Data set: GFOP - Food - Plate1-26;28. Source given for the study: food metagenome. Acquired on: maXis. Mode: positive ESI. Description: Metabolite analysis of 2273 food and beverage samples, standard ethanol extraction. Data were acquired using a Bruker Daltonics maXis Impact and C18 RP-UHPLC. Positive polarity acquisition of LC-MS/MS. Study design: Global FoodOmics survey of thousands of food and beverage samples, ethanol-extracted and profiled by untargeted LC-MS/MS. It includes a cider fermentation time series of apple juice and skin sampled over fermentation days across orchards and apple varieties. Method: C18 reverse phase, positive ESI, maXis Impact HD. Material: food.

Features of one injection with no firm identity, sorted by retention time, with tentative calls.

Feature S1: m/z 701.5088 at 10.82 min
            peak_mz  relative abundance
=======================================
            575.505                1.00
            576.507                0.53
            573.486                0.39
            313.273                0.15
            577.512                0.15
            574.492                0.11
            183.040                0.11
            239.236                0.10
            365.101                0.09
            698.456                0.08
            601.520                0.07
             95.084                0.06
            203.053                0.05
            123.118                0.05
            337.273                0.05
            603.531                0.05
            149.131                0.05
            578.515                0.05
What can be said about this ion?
Tentatively 1-palmitoyl-2-linoleoyl-glycero-3-phosphoethanol, CCCCCC=CCC=CCCCCCCCC(=O)OC(COC(=O)CCCCCCCCCCCCCCC)COP(=O)(O)OCC or a related isomer (C39H73O8P, [M+H]+). Estimated probability 0.54.
Fragment ions: 239.236 = C16H31O+; 313.273 = C19H37O3+; 337.273 = C21H37O3+; 573.486 = C37H65O4+; 574.492 = C37H66O4+•; 575.505 = C37H67O4+; 601.520 = C39H69O4+ (loss of H5O4P)
Chance of each structure for C39H73O8P [M+H]+: 54% 1-palmitoyl-2-linoleoyl-glycero-3-phosphoethanol, CCCCCC=CCC=CCCCCCCCC(=O)OC(COC(=O)CCCCCCCCCCCCCCC)COP(=O)(O)OCC; 13% CCCCCC=CCC=CCCCCCCCC(=O)OCC(COP(=O)(O)OCC)OC(=O)CCCCCCCCCCCCCCC; 3% CCCCCC=CCC=CCCCCCCCC(=O)OC(COC(=O)C(C)CCCCCCCCCCCCC)COP(=O)(O)OCC; 30% none of these

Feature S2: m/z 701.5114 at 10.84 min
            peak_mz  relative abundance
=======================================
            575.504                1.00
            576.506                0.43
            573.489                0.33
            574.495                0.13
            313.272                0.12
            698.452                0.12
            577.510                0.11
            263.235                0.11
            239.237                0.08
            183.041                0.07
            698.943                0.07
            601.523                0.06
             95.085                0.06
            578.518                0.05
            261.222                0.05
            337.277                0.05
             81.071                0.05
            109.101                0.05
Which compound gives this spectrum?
Tentatively 1-palmitoyl-2-linoleoyl-glycero-3-phosphoethanol, CCCCCC=CCC=CCCCCCCCC(=O)OC(COC(=O)CCCCCCCCCCCCCCC)COP(=O)(O)OCC or a related isomer (C39H73O8P, [M+H]+). Estimated probability 0.54.
Fragment ions: 95.085 = C7H11+; 109.101 = C8H13+; 239.237 = C16H31O+; 261.222 = C18H29O+; 263.235 = C18H31O+; 573.489 = C37H65O4+; 575.504 = C37H67O4+
Chance of each structure for C39H73O8P [M+H]+: 54% 1-palmitoyl-2-linoleoyl-glycero-3-phosphoethanol, CCCCCC=CCC=CCCCCCCCC(=O)OC(COC(=O)CCCCCCCCCCCCCCC)COP(=O)(O)OCC; 13% CCCCCC=CCC=CCCCCCCCC(=O)OCC(COP(=O)(O)OCC)OC(=O)CCCCCCCCCCCCCCC; 3% CCCCCC=CCC=CCCCCCCCC(=O)OC(COC(=O)C(C)CCCCCCCCCCCCC)COP(=O)(O)OCC; 30% none of these

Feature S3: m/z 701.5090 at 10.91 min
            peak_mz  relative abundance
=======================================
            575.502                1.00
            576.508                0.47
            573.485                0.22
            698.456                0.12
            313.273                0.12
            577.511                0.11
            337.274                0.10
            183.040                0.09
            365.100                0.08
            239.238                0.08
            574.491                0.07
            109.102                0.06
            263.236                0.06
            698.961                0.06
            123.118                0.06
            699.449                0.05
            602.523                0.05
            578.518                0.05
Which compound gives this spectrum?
Tentatively 1-palmitoyl-2-linoleoyl-glycero-3-phosphoethanol, CCCCCC=CCC=CCCCCCCCC(=O)OC(COC(=O)CCCCCCCCCCCCCCC)COP(=O)(O)OCC or a related isomer (C39H73O8P, [M+H]+). Likely class: Glycerophospholipids. Estimated probability 0.54.
Fragment ions: 109.102 = C8H13+; 123.118 = C9H15+; 263.236 = C18H31O+; 313.273 = C19H37O3+; 337.274 = C21H37O3+; 573.485 = C37H65O4+; 575.502 = C37H67O4+
Chance of each structure for C39H73O8P [M+H]+: 54% 1-palmitoyl-2-linoleoyl-glycero-3-phosphoethanol, CCCCCC=CCC=CCCCCCCCC(=O)OC(COC(=O)CCCCCCCCCCCCCCC)COP(=O)(O)OCC; 13% CCCCCC=CCC=CCCCCCCCC(=O)OCC(COP(=O)(O)OCC)OC(=O)CCCCCCCCCCCCCCC; 3% CCCCCC=CCC=CCCCCCCCC(=O)OC(COC(=O)C(C)CCCCCCCCCCCCC)COP(=O)(O)OCC; 30% none of these

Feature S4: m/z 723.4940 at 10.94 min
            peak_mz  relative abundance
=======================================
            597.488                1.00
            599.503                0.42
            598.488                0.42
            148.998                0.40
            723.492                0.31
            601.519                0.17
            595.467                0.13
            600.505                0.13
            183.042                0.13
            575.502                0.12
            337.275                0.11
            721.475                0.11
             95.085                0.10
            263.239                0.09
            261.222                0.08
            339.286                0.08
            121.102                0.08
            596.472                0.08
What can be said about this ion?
Tentatively CCCCCC=CCC=CCCCCCCCC(=O)OCC(COP(=O)(O)OCC)OC(=O)CCCCCCCCCCCCCCC or a related isomer (C39H73O8P, [M+Na]+). Likely class: Glycerophospholipids. This ion alone may not settle the call. Estimated probability 0.52.
Fragment ions: 95.085 = C7H11+; 121.102 = C9H13+; 148.998 = C2H7NaO4P+; 261.222 = C18H29O+; 337.275 = C21H37O3+; 339.286 = C19H40NaO3+; 599.503 = C37H68NaO4+; 601.519 = C37H70NaO4+; 723.492 = C39H73NaO8P+ precursor

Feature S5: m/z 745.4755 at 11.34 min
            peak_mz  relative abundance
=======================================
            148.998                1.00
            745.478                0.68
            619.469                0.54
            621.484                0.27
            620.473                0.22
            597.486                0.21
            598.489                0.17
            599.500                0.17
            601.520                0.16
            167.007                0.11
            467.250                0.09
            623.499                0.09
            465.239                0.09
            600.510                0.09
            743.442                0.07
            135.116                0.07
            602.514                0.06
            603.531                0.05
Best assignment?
Likely formula C41H71O8P ([M+Na]+, ion C41H71NaO8P+). This scan alone may not settle the call. Estimated probability 0.76.
Fragment ions: 135.116 = C10H15+; 148.998 = C2H7NaO4P+; 167.007 = C2H9NaO5P+; 601.520 = C39H69O4+; 621.484 = C39H66NaO4+; 623.499 = C39H68NaO4+; 745.478 = C41H71NaO8P+ precursor
Chance of each structure for C41H71O8P [M+Na]+: 30% CCC=CCC=CCC=CCCCCCCCC(=O)OC(COC(=O)CCCCCCCC=CCC=CCCCCC)COP(=O)(O)OCC; 70% none of these

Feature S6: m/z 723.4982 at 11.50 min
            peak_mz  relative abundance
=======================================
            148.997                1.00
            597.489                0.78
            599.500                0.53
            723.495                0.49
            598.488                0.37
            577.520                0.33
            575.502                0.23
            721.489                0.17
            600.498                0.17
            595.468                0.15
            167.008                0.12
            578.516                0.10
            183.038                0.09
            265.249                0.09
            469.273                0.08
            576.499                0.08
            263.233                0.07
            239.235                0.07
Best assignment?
Composition C41H72O8P+; not identified further. This scan alone may not settle the call.

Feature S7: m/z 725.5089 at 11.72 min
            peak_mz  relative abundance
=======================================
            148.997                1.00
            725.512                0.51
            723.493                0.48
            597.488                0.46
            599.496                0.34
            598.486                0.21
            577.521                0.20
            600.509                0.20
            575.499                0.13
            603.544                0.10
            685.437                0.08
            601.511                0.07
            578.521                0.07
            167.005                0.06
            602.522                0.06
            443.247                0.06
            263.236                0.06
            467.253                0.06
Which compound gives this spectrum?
Likely formula C39H75O8P ([M+Na]+, ion C39H75NaO8P+). Estimated probability 0.96.
Fragment ions: 148.997 = C2H7NaO4P+; 263.236 = C18H31O+; 467.253 = C23H41NaO6P+; 575.499 = C35H68NaO4+; 577.521 = C37H69O4+; 725.512 = C39H75NaO8P+ precursor
Chance of each structure for C39H75O8P [M+Na]+: 30% 1-palmitoyl-2-oleoyl-glycero-3-phosphoethanol, CCCCCCCCC=CCCCCCCCC(=O)OC(COC(=O)CCCCCCCCCCCCCCC)COP(=O)(O)OCC; 11% CCCCCCCCC=CCCCCCCCC(=O)OCC(COP(=O)(O)OCC)OC(=O)CCCCCCCCCCCCCCC; 59% none of these

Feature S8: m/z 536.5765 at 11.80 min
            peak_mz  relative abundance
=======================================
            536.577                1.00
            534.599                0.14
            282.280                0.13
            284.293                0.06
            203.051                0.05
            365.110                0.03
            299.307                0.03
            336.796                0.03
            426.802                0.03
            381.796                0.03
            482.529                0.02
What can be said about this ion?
Best ion formula, uncertain: C36H74NO+. This scan alone may not settle the call.

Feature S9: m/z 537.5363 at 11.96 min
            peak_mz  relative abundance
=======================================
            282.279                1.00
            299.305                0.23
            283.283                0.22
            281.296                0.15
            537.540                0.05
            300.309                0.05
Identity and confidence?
Tentatively N-[2-(hexadecanoylamino)ethyl]hexadecanamide, CCCCCCCCCCCCCCCC(=O)NCCNC(=O)CCCCCCCCCCCCCCC or a related isomer (C34H68N2O2, [M+H]+). Estimated probability 0.68.
Fragment ions: 281.296 = C18H37N2+; 282.279 = C18H36NO+; 299.305 = C18H39N2O+; 537.540 = C34H69N2O2+ precursor
Chance of each structure for C34H68N2O2 [M+H]+: 68% N-[2-(hexadecanoylamino)ethyl]hexadecanamide, CCCCCCCCCCCCCCCC(=O)NCCNC(=O)CCCCCCCCCCCCCCC; 32% none of these

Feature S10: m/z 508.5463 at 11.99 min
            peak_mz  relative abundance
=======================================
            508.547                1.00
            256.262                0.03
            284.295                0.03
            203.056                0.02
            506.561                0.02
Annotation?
Best ion formula, uncertain: C34H70NO+. Estimated probability 0.90.
Fragment ions: 256.262 = C16H34NO+; 284.295 = C18H38NO+; 508.547 = C34H70NO+ precursor
Chance of each structure for C34H69NO [M+H]+: 33% N-octadecylhexadecanamide, CCCCCCCCCCCCCCCCCCNC(=O)CCCCCCCCCCCCCCC; 13% N-hexadecyloctadecanamide, CCCCCCCCCCCCCCCCCC(=O)NCCCCCCCCCCCCCCCC; 54% none of these

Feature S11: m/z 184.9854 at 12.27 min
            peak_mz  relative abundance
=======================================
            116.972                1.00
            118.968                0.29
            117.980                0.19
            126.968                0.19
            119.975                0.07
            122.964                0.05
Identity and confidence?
Reads as inorganic or metal-containing ion. Estimated probability 0.80.

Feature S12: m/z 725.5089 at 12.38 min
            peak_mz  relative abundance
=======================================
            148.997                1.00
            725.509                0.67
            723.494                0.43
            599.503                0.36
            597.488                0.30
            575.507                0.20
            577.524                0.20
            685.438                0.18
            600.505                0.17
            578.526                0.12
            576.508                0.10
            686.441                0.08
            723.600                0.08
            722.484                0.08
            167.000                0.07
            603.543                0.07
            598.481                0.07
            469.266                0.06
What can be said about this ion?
Likely formula C39H75O8P ([M+Na]+, ion C39H75NaO8P+). Likely class: Glycerophospholipids. Estimated probability 0.97.
Fragment ions: 148.997 = C2H7NaO4P+; 599.503 = C37H68NaO4+; 725.509 = C39H75NaO8P+ precursor
Chance of each structure for C39H75O8P [M+Na]+: 30% 1-palmitoyl-2-oleoyl-glycero-3-phosphoethanol, CCCCCCCCC=CCCCCCCCC(=O)OC(COC(=O)CCCCCCCCCCCCCCC)COP(=O)(O)OCC; 11% CCCCCCCCC=CCCCCCCCC(=O)OCC(COP(=O)(O)OCC)OC(=O)CCCCCCCCCCCCCCC; 59% none of these

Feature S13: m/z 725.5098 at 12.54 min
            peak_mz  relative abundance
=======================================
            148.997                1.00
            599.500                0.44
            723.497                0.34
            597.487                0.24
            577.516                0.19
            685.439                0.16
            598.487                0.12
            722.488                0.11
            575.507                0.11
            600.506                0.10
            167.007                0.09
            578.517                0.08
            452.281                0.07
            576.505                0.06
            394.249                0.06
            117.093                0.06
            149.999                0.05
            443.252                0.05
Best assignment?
Likely formula C39H75O8P ([M+Na]+, ion C39H75NaO8P+). Estimated probability 0.97.
Fragment ions: 148.997 = C2H7NaO4P+; 443.252 = C21H41NaO6P+; 577.516 = C35H70NaO4+; 599.500 = C37H68NaO4+
Chance of each structure for C39H75O8P [M+Na]+: 30% 1-palmitoyl-2-oleoyl-glycero-3-phosphoethanol, CCCCCCCCC=CCCCCCCCC(=O)OC(COC(=O)CCCCCCCCCCCCCCC)COP(=O)(O)OCC; 11% CCCCCCCCC=CCCCCCCCC(=O)OCC(COP(=O)(O)OCC)OC(=O)CCCCCCCCCCCCCCC; 59% none of these

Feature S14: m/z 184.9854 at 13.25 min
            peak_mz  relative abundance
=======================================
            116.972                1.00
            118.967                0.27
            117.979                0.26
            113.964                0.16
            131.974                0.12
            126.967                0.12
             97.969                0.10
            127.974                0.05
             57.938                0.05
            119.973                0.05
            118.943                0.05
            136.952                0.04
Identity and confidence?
Reads as inorganic or metal-containing ion. Estimated probability 0.80.

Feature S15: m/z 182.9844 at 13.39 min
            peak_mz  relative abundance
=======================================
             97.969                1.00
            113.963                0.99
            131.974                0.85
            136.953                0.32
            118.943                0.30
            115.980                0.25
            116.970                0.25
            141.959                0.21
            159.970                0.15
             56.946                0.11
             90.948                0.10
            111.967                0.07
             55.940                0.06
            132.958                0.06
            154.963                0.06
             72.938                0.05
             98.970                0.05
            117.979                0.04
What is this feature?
Reads as inorganic or metal-containing ion. Estimated probability 0.80.
